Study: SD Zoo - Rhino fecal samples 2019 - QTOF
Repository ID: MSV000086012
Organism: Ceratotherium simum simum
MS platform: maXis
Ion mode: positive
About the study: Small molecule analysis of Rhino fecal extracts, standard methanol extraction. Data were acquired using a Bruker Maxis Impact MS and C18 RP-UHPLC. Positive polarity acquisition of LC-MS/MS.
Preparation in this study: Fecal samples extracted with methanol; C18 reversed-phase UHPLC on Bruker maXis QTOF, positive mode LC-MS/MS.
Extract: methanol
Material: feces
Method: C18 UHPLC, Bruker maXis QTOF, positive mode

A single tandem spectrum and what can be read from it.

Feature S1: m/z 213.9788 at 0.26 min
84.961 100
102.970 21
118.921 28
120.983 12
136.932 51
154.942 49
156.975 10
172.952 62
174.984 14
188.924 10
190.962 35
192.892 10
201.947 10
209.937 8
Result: Reads as inorganic or metal-containing ion.
